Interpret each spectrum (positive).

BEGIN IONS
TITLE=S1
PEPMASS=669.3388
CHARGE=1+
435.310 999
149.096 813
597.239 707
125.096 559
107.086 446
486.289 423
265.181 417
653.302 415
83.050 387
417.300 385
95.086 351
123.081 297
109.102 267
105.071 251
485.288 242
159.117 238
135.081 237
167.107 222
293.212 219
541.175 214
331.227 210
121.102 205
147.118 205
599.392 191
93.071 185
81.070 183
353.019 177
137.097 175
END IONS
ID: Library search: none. No confident formula. Low-mass fragments fit 159.117 C12H15+, 149.096 C10H13O+, 135.081 C9H11O+, 125.096 C8H13O+, 123.081 C8H11O+, 109.102 C8H13+, 107.086 C8H11+, 105.071 C8H9+, 95.086 C7H11+, 81.070 C6H9+. Observed at 806 s.

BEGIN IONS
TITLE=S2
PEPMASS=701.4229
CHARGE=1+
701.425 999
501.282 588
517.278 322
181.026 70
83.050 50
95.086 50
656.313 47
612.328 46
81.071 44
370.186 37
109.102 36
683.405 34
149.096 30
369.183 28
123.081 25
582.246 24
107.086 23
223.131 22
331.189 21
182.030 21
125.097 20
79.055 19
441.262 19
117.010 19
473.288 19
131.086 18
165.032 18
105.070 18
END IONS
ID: Ion formula probably C38H62NaO10+. Confidence 0.51. Observed at 770 s.
Peak assignments: m/z 81.071 C6H9+; m/z 83.050 C5H7O+; m/z 95.086 C7H11+; m/z 109.102 C8H13+; m/z 123.081 C8H11O+; m/z 149.096 C10H13O+; m/z 181.026 C10H6NaO2+; m/z 501.282 C27H42NaO7+; m/z 517.278 C27H42NaO8+; m/z 701.425 precursor

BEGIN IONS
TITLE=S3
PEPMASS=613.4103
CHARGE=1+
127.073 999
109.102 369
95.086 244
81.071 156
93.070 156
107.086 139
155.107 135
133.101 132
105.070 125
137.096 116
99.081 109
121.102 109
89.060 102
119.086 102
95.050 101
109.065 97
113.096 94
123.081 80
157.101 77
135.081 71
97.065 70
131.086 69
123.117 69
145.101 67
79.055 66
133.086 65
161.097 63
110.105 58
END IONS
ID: Ion formula probably C37H57O7+. Confidence 0.76. Observed at 784 s.
Peak assignments: m/z 79.055 C6H7+; m/z 81.071 C6H9+; m/z 93.070 C7H9+; m/z 95.050 C6H7O+; m/z 95.086 C7H11+; m/z 97.065 C6H9O+; m/z 99.081 C6H11O+; m/z 105.070 C8H9+; m/z 107.086 C8H11+; m/z 109.065 C7H9O+; m/z 109.102 C8H13+; m/z 113.096 C7H13O+; m/z 119.086 C9H11+; m/z 121.102 C9H13+; m/z 123.081 C8H11O+; m/z 123.117 C9H15+; m/z 131.086 C10H11+; m/z 133.101 C10H13+; m/z 135.081 C9H11O+; m/z 137.096 C9H13O+; m/z 145.101 C11H13+; m/z 155.107 C9H15O2+; m/z 157.101 C12H13+; m/z 161.097 C11H13O+

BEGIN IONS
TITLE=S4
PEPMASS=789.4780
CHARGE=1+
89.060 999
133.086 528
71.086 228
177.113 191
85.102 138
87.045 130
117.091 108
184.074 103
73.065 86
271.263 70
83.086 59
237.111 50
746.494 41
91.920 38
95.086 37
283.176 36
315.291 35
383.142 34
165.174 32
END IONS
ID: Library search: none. No confident formula. Low-mass fragments fit 133.086 C6H13O3+, 117.091 C6H13O2+, 89.060 C4H9O2+, 87.045 C4H7O2+, 85.102 C6H13+, 73.065 C4H9O+, 71.086 C5H11+. Possible markers: 133.086 (polyethylene glycol unit), 89.060 (polyethylene glycol unit). Observed at 818 s.

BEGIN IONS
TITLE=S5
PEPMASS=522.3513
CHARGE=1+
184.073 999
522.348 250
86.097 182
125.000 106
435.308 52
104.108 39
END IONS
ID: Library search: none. Ranked ion formulas (unconfirmed): C26H49N3NaO6+, score 0.20. Low-mass fragments fit 86.097 C5H12N+. Observed at 794 s.

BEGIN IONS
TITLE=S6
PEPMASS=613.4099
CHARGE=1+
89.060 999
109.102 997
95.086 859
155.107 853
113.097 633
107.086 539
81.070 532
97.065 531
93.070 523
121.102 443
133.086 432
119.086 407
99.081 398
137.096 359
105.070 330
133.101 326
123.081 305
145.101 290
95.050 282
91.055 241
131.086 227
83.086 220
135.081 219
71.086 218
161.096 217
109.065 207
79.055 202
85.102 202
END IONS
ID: Ion formula probably C37H57O7+. Confidence 0.77. Observed at 799 s.
Peak assignments: m/z 71.086 C5H11+; m/z 79.055 C6H7+; m/z 81.070 C6H9+; m/z 83.086 C6H11+; m/z 85.102 C6H13+; m/z 91.055 C7H7+; m/z 93.070 C7H9+; m/z 95.050 C6H7O+; m/z 95.086 C7H11+; m/z 97.065 C6H9O+; m/z 99.081 C6H11O+; m/z 105.070 C8H9+; m/z 107.086 C8H11+; m/z 109.065 C7H9O+; m/z 109.102 C8H13+; m/z 113.097 C7H13O+; m/z 119.086 C9H11+; m/z 121.102 C9H13+; m/z 123.081 C8H11O+; m/z 131.086 C10H11+; m/z 133.101 C10H13+; m/z 135.081 C9H11O+; m/z 137.096 C9H13O+; m/z 145.101 C11H13+; m/z 155.107 C9H15O2+; m/z 161.096 C11H13O+

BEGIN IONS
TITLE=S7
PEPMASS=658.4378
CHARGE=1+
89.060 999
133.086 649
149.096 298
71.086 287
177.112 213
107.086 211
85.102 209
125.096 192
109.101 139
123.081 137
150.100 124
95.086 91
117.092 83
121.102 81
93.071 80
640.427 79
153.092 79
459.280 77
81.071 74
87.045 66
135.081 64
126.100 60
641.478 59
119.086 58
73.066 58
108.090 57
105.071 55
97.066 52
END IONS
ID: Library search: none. Ranked ion formulas (unconfirmed): C31H64NO13+, score 0.80. Assuming C31H64NO13+: fragments: 640.427 C31H62NO12+, 459.280 C20H43O11+, 177.112 C8H17O4+, 153.092 C9H13O2+, 149.096 C10H13O+, 135.081 C9H11O+, 133.086 C6H13O3+, 125.096 C8H13O+, 123.081 C8H11O+, 121.102 C9H13+, 119.086 C9H11+, 117.092 C6H13O2+, 109.101 C8H13+, 107.086 C8H11+, 105.071 C8H9+, 97.066 C6H9O+, 95.086 C7H11+, 93.071 C7H9+, 89.060 C4H9O2+, 87.045 C4H7O2+, 85.102 C6H13+, 81.071 C6H9+, 73.066 C4H9O+, 71.086 C5H11+. Observed at 801 s.

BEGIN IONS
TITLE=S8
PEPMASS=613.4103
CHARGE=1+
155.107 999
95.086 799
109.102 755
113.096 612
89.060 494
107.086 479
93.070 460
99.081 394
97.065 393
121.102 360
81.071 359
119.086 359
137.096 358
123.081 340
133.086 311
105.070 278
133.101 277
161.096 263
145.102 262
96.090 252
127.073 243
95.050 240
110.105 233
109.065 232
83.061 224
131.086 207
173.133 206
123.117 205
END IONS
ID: Ion formula probably C37H57O7+. Confidence 0.76. Observed at 793 s.
Peak assignments: m/z 81.071 C6H9+; m/z 93.070 C7H9+; m/z 95.050 C6H7O+; m/z 95.086 C7H11+; m/z 97.065 C6H9O+; m/z 99.081 C6H11O+; m/z 105.070 C8H9+; m/z 107.086 C8H11+; m/z 109.065 C7H9O+; m/z 109.102 C8H13+; m/z 113.096 C7H13O+; m/z 119.086 C9H11+; m/z 121.102 C9H13+; m/z 123.081 C8H11O+; m/z 123.117 C9H15+; m/z 131.086 C10H11+; m/z 133.101 C10H13+; m/z 137.096 C9H13O+; m/z 145.102 C11H13+; m/z 155.107 C9H15O2+; m/z 161.096 C11H13O+; m/z 173.133 C13H17+

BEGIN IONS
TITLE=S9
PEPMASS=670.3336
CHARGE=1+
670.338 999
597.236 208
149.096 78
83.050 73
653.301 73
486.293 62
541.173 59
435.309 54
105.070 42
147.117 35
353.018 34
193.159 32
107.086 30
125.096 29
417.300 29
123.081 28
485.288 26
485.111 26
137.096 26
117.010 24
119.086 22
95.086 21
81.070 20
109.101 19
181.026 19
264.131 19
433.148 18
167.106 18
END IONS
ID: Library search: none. No confident formula. Low-mass fragments fit 149.096 C10H13O+, 147.117 C11H15+, 137.096 C9H13O+, 125.096 C8H13O+, 123.081 C8H11O+, 119.086 C9H11+, 109.101 C8H13+, 107.086 C8H11+, 105.070 C8H9+, 95.086 C7H11+, 83.050 C5H7O+, 81.070 C6H9+. Observed at 805 s.

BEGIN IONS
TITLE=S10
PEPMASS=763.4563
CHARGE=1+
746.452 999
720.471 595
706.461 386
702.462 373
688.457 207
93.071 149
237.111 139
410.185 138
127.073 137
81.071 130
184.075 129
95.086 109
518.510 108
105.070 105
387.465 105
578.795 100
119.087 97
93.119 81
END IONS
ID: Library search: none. No confident formula. Low-mass fragments fit 105.070 C8H9+, 95.086 C7H11+, 93.071 C7H9+. Observed at 824 s.

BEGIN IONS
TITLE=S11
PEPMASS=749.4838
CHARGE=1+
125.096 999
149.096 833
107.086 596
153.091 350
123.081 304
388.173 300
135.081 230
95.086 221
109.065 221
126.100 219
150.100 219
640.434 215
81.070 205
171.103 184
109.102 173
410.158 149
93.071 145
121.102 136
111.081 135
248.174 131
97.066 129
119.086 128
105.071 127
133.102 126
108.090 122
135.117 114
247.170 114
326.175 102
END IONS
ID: Ion formula C42H69O11+; adduct and structure open. This scan alone may not settle the call. Confidence 0.94. Observed at 800 s.
Peak assignments: m/z 81.070 C6H9+; m/z 93.071 C7H9+; m/z 95.086 C7H11+; m/z 97.066 C6H9O+; m/z 105.071 C8H9+; m/z 107.086 C8H11+; m/z 109.065 C7H9O+; m/z 109.102 C8H13+; m/z 111.081 C7H11O+; m/z 119.086 C9H11+; m/z 121.102 C9H13+; m/z 123.081 C8H11O+; m/z 125.096 C8H13O+; m/z 133.102 C10H13+; m/z 135.081 C9H11O+; m/z 135.117 C10H15+; m/z 149.096 C10H13O+; m/z 153.091 C9H13O2+; m/z 171.103 C9H15O3+; m/z 247.170 C16H23O2+; m/z 388.173 C18H28O9+•; m/z 410.158 C20H26O9+•; m/z 640.434 C39H60O7+•

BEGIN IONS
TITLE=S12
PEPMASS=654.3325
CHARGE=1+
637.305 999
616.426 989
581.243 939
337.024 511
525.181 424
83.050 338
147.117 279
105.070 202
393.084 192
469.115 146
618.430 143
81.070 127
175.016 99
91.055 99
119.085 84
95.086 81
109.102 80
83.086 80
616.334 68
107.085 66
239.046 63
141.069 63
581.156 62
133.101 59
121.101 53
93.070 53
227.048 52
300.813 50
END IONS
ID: Tentatively CC(C)(C)c1ccc(OP2(=O)OCC3(CO2)COP(=O)(Oc2ccc(C(C)(C)C)cc2C(C)(C)C)OC3)c(C(C)(C)C)c1 (C33H50O8P2, [M+NH4]+). Confidence 0.61. Observed at 826 s.
Structure candidates for C33H50O8P2 [M+NH4]+, most likely first: CC(C)(C)c1ccc(OP2(=O)OCC3(CO2)COP(=O)(Oc2ccc(C(C)(C)C)cc2C(C)(C)C)OC3)c(C(C)(C)C)c1: 0.61; other: 0.39
Peak assignments: m/z 81.070 C6H9+; m/z 83.050 C5H7O+; m/z 83.086 C6H11+; m/z 91.055 C7H7+; m/z 93.070 C7H9+; m/z 95.086 C7H11+; m/z 105.070 C8H9+; m/z 107.085 C8H11+; m/z 109.102 C8H13+; m/z 119.085 C9H11+; m/z 121.101 C9H13+; m/z 133.101 C10H13+; m/z 141.069 C11H9+; m/z 147.117 C11H15+; m/z 175.016 C6H8O4P+; m/z 227.048 C10H12O4P+; m/z 337.024 C11H15O8P2+; m/z 525.181 C25H35O8P2+; m/z 581.243 C29H43O8P2+; m/z 637.305 C33H51O8P2+

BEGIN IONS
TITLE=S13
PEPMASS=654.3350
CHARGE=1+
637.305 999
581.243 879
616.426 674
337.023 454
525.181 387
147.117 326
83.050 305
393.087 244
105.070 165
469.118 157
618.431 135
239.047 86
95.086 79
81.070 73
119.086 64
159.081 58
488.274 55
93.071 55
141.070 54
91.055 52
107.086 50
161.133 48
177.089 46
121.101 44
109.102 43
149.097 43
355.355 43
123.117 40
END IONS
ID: Tentatively CC(C)(C)c1ccc(OP2(=O)OCC3(CO2)COP(=O)(Oc2ccc(C(C)(C)C)cc2C(C)(C)C)OC3)c(C(C)(C)C)c1 (C33H50O8P2, [M+NH4]+). Confidence 0.62. Observed at 825 s.
Structure candidates for C33H50O8P2 [M+NH4]+, most likely first: CC(C)(C)c1ccc(OP2(=O)OCC3(CO2)COP(=O)(Oc2ccc(C(C)(C)C)cc2C(C)(C)C)OC3)c(C(C)(C)C)c1: 0.62; other: 0.38
Peak assignments: m/z 81.070 C6H9+; m/z 83.050 C5H7O+; m/z 91.055 C7H7+; m/z 93.071 C7H9+; m/z 95.086 C7H11+; m/z 105.070 C8H9+; m/z 107.086 C8H11+; m/z 109.102 C8H13+; m/z 119.086 C9H11+; m/z 121.101 C9H13+; m/z 123.117 C9H15+; m/z 141.070 C11H9+; m/z 147.117 C11H15+; m/z 149.097 C10H13O+; m/z 159.081 C11H11O+; m/z 161.133 C12H17+; m/z 239.047 C11H12O4P+; m/z 337.023 C11H15O8P2+; m/z 393.087 C15H23O8P2+; m/z 469.118 C21H27O8P2+; m/z 525.181 C25H35O8P2+; m/z 581.243 C29H43O8P2+; m/z 637.305 C33H51O8P2+

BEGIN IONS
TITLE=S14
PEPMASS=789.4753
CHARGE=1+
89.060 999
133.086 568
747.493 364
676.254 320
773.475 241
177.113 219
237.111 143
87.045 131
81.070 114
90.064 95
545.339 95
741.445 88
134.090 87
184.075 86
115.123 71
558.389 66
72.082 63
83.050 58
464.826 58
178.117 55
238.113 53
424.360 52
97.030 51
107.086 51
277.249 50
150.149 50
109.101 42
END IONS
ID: [M+Na]+ of C42H70O12; a weak lead is COC1CC(CC2CCC(C)C(C(C)C(=O)O)O2)OC2(OC(C)(C3CCC(C)(C4OC(C5OC(O)(COC(C)=O)C(C)CC5C)CC4C)O3)CC2C)C1C or something close to it. This ion alone may not settle the call. Confidence 0.52. Observed at 810 s.
Peak assignments: m/z 81.070 C6H9+; m/z 87.045 C4H7O2+; m/z 107.086 C8H11+; m/z 109.101 C8H13+; m/z 237.111 C11H18NaO4+

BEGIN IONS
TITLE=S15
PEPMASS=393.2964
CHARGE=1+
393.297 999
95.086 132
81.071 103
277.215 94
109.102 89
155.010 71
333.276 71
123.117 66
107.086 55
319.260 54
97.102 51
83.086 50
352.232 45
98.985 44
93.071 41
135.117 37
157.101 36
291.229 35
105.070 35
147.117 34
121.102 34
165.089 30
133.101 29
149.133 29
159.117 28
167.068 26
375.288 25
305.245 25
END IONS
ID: Ion formula probably C22H42NaO4+. Confidence 0.59. Observed at 796 s.
Peak assignments: m/z 81.071 C6H9+; m/z 83.086 C6H11+; m/z 93.071 C7H9+; m/z 95.086 C7H11+; m/z 97.102 C7H13+; m/z 105.070 C8H9+; m/z 107.086 C8H11+; m/z 109.102 C8H13+; m/z 121.102 C9H13+; m/z 123.117 C9H15+; m/z 133.101 C10H13+; m/z 135.117 C10H15+; m/z 147.117 C11H15+; m/z 149.133 C11H17+; m/z 157.101 C12H13+; m/z 159.117 C12H15+; m/z 165.089 C8H14NaO2+; m/z 167.068 C7H12NaO3+; m/z 277.215 C16H30NaO2+; m/z 305.245 C18H34NaO2+; m/z 333.276 C20H38NaO2+; m/z 375.288 C22H40NaO3+; m/z 393.297 precursor

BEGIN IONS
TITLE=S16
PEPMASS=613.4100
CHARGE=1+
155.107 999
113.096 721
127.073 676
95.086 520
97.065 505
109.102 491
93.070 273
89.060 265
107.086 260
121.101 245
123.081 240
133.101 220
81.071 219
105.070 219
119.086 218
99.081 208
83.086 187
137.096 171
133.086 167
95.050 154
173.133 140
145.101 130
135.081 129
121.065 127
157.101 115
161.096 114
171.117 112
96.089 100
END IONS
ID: Ion formula probably C37H57O7+. Confidence 0.76. Observed at 789 s.
Peak assignments: m/z 81.071 C6H9+; m/z 83.086 C6H11+; m/z 93.070 C7H9+; m/z 95.050 C6H7O+; m/z 95.086 C7H11+; m/z 97.065 C6H9O+; m/z 99.081 C6H11O+; m/z 105.070 C8H9+; m/z 107.086 C8H11+; m/z 109.102 C8H13+; m/z 113.096 C7H13O+; m/z 119.086 C9H11+; m/z 121.065 C8H9O+; m/z 121.101 C9H13+; m/z 123.081 C8H11O+; m/z 133.101 C10H13+; m/z 135.081 C9H11O+; m/z 137.096 C9H13O+; m/z 145.101 C11H13+; m/z 155.107 C9H15O2+; m/z 157.101 C12H13+; m/z 161.096 C11H13O+; m/z 171.117 C13H15+; m/z 173.133 C13H17+

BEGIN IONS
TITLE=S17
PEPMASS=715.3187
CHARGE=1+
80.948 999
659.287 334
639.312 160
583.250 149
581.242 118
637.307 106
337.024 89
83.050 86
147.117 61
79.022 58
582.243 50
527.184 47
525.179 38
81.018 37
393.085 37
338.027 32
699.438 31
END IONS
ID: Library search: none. No confident formula. Low-mass fragments fit 147.117 C11H15+, 83.050 C5H7O+. Observed at 815 s.

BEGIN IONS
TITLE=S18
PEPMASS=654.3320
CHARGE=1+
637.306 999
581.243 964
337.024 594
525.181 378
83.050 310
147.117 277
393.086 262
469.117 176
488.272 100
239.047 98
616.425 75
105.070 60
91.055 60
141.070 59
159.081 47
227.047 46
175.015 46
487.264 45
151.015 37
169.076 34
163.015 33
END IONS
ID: Tentatively CC(C)(C)c1ccc(OP2(=O)OCC3(CO2)COP(=O)(Oc2ccc(C(C)(C)C)cc2C(C)(C)C)OC3)c(C(C)(C)C)c1 (C33H50O8P2, [M+NH4]+). Likely class: Organic phosphoric acids and derivatives. Confidence 0.64. Observed at 822 s.
Structure candidates for C33H50O8P2 [M+NH4]+, most likely first: CC(C)(C)c1ccc(OP2(=O)OCC3(CO2)COP(=O)(Oc2ccc(C(C)(C)C)cc2C(C)(C)C)OC3)c(C(C)(C)C)c1: 0.64; other: 0.36
Peak assignments: m/z 83.050 C5H7O+; m/z 91.055 C7H7+; m/z 105.070 C8H9+; m/z 141.070 C11H9+; m/z 147.117 C11H15+; m/z 159.081 C11H11O+; m/z 175.015 C6H8O4P+; m/z 227.047 C10H12O4P+; m/z 239.047 C11H12O4P+; m/z 337.024 C11H15O8P2+; m/z 393.086 C15H23O8P2+; m/z 525.181 C25H35O8P2+; m/z 581.243 C29H43O8P2+; m/z 637.306 C33H51O8P2+

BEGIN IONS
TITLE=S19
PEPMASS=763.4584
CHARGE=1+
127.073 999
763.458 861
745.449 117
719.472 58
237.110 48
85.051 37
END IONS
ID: Ion formula probably C40H68NaO12+. This ion alone may not settle the call. Confidence 0.50. Observed at 816 s.
Peak assignments: m/z 127.073 C5H12NaO2+; m/z 237.110 C11H18NaO4+; m/z 719.472 C39H68NaO10+; m/z 745.449 C40H66NaO11+; m/z 763.458 precursor

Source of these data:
Study organism: Streptomyces
Acquired on: Q Exactive
Sample metadata: extract: methanol
Title: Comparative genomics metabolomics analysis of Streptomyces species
